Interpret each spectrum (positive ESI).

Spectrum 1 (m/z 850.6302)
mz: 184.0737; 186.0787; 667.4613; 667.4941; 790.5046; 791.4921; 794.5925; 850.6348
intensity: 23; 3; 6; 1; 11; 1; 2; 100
Best ion formula, uncertain: C49H89NO8P+. Class: Glycerophospholipids. RT 434 s.
Fragment ions: m/z 184.0737 C5H15NO4P+ | m/z 667.4613 C37H66NO7P+• | m/z 850.6348 C49H89NO8P+ precursor

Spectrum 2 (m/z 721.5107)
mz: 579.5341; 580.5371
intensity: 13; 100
Best ion formula, uncertain: C40H75NaO7P+. This ion alone may not settle the call. RT 438 s.

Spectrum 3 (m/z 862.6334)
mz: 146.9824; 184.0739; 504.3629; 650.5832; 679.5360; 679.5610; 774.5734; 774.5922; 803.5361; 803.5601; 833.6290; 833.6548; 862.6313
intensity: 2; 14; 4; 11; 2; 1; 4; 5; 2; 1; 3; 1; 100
Likely the lipid PC 42:6 (C50H88NO8P, [M+H]+). A better scan would help confirm this. RT 442 s.
Fragment ions: m/z 184.0739 C5H15NO4P+ | m/z 504.3629 C30H51NO3P+ | m/z 774.5734 C50H79O4P+• | m/z 803.5601 C47H80O8P+ loss of C3H9N | m/z 833.6290 C49H88NO7P+• | m/z 862.6313 C50H89NO8P+ precursor

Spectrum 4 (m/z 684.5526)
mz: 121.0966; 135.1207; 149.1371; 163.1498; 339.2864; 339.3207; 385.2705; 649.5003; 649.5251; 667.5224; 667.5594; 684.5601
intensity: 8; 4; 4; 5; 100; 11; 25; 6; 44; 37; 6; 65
Composition C43H74NO5+; not identified further. A better scan would help confirm this. RT 453 s.

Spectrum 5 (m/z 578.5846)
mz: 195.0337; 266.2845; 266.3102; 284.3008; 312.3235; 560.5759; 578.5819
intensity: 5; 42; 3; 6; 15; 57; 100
Mass differences fit H2O to 560.5759. Candidate ion formulas, none certain: C38H76NO2+ (score 0.95, explains 53%). Under C38H76NO2+: main product ions: 560.5759 C38H74NO+, 266.2845 C18H36N+. RT 488 s.

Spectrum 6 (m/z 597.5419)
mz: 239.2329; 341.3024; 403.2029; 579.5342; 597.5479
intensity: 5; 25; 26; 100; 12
Best ion formula, uncertain: C37H73O5+. RT 505 s.
Fragment ions: m/z 579.5342 C37H71O4+ loss of H2O | m/z 597.5479 C37H73O5+ precursor

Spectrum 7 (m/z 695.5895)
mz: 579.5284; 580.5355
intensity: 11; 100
Best ion formula, uncertain: C41H79N2O6+. This ion alone may not settle the call. RT 507 s.
Fragment ions: m/z 579.5284 C39H67N2O+ | m/z 580.5355 C39H68N2O+•

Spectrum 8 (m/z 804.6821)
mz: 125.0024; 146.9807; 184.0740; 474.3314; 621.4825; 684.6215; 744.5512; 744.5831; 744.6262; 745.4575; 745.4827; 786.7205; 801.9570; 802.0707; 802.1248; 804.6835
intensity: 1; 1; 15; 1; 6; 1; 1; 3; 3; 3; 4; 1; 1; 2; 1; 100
Composition C46H95NO7P+; not identified further. A better scan would help confirm this. RT 517 s.

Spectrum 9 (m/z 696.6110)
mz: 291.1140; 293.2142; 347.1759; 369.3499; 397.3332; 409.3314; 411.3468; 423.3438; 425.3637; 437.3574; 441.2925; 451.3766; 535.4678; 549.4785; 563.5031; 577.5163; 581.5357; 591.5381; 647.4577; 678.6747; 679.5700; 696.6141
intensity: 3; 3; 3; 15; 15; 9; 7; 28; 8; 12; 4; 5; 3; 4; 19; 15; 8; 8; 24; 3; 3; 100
Composition C42H82NO6+; not identified further. A better scan would help confirm this. RT 541 s.

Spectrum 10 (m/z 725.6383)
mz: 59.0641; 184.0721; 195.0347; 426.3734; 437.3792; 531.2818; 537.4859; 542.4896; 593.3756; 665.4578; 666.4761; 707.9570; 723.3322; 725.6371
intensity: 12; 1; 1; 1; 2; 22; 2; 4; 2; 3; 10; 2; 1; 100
Composition C43H85N2O6+; not identified further. This ion alone may not settle the call. RT 549 s.

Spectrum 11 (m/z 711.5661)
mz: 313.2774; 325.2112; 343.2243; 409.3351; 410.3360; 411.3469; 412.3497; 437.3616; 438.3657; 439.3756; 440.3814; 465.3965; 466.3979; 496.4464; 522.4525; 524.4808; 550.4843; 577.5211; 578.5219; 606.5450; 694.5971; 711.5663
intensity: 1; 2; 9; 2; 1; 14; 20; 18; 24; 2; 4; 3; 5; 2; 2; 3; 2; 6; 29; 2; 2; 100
Composition C47H76NaO3+; not identified further. This ion alone may not settle the call. RT 553 s.

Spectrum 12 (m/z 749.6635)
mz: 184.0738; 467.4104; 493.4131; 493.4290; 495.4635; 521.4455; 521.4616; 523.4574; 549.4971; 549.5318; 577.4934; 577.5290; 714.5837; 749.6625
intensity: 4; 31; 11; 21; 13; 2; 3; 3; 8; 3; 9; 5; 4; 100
C47H89O6+; most likely C47H88O6 as [M+H]+. No structure assigned. RT 589 s.

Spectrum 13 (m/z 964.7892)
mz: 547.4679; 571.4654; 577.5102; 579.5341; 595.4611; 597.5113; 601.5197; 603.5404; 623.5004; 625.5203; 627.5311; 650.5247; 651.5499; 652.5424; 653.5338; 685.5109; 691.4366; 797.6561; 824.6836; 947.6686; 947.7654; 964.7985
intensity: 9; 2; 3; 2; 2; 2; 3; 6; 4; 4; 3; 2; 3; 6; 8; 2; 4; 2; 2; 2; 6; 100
Best ion formula, uncertain: C59H107NNaO7+. This ion alone may not settle the call. RT 592 s.
Fragment ions: m/z 547.4679 C33H64NaO4+ | m/z 577.5102 C36H67NO4+• | m/z 595.4611 C35H63O7+ | m/z 597.5113 C36H69O6+ | m/z 623.5004 C39H68NaO4+ | m/z 627.5311 C39H72NaO4+ | m/z 650.5247 C41H71NaO4+• | m/z 947.7654 C59H104NaO7+ loss of NH3 | m/z 964.7985 C59H107NNaO7+ precursor

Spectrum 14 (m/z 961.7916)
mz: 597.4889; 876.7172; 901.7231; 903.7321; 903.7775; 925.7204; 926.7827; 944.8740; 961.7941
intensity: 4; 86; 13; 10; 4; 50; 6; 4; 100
Best ion formula, uncertain: C61H105N2O6+. This ion alone may not settle the call. RT 603 s.
Fragment ions: m/z 597.4889 C39H65O4+ | m/z 876.7172 C57H96O6+• | m/z 903.7321 C58H97NO6+• | m/z 903.7775 C60H103O5+ loss of CH2N2O | m/z 961.7941 C61H105N2O6+ precursor

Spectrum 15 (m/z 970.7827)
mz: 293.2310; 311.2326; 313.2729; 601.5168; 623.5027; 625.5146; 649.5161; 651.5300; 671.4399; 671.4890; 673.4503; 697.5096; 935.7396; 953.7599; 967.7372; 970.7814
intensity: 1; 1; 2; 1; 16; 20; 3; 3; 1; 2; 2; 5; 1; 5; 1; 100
Mass differences fit NH3 to 953.7599. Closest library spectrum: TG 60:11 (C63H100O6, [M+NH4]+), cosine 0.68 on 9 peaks; too weak to name it. RT 607 s.

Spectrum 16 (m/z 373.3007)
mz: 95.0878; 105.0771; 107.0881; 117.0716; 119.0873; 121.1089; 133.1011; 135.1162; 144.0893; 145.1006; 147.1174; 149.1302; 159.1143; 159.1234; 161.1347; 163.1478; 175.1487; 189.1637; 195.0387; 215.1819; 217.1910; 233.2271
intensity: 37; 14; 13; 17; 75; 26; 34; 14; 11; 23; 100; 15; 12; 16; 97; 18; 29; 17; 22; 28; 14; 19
Small ions: 163.1478 C12H19+, 147.1174 C11H15+, 133.1011 C10H13+. RT 641 s.

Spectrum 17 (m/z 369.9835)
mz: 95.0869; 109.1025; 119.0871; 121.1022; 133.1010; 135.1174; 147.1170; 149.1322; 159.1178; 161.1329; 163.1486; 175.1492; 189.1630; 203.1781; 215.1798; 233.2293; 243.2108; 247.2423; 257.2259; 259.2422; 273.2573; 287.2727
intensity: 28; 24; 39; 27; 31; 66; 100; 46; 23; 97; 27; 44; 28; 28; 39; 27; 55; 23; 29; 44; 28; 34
Small ions: 163.1486 C12H19+, 161.1329 C12H17+, 159.1178 C12H15+, 149.1322 C11H17+, 147.1170 C11H15+, 135.1174 C10H15+, 133.1010 C10H13+, 121.1022 C9H13+. RT 643 s.

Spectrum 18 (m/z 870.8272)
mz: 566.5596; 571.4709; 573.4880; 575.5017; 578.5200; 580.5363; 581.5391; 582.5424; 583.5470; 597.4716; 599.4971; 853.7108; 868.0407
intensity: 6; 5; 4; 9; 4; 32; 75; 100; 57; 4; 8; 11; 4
Best ion formula, uncertain: C57H108NO4+. This ion alone may not settle the call. RT 655 s.

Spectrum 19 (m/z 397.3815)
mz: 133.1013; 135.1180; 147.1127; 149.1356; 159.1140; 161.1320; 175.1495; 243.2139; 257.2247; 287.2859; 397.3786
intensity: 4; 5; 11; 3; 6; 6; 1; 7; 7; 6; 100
Small ions: 161.1320 C12H17+, 147.1127 C6H15N2O2+, 133.1013 C10H13+. RT 657 s.

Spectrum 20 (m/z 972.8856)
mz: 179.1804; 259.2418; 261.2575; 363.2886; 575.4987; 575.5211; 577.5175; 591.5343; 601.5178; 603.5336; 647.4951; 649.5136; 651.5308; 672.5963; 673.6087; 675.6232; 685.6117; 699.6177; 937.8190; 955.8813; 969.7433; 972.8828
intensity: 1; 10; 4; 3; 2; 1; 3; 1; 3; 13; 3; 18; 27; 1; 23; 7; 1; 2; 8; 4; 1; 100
Best ion formula, uncertain: C62H116NO6+. What was isolated is the M+2 isotope of that ion. RT 665 s.

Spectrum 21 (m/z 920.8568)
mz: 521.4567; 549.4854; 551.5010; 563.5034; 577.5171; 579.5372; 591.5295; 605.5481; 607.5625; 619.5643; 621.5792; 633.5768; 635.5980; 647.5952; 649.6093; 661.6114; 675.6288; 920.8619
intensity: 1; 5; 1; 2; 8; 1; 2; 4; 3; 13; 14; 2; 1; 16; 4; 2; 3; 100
Best ion formula, uncertain: C58H112NO6+. RT 669 s.

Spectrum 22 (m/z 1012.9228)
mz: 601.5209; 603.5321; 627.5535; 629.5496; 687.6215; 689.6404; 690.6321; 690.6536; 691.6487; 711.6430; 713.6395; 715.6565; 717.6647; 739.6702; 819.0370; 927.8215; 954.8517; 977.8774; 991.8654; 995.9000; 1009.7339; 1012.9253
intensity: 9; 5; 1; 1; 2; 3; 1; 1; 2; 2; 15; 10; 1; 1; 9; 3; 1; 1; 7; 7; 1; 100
Composition C65H122NO6+; not identified further. A better scan would help confirm this. RT 680 s.

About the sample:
Source given for the study: Homo sapiens/Rattus norvegicus
Sample: method: QTOF positive mode
Title: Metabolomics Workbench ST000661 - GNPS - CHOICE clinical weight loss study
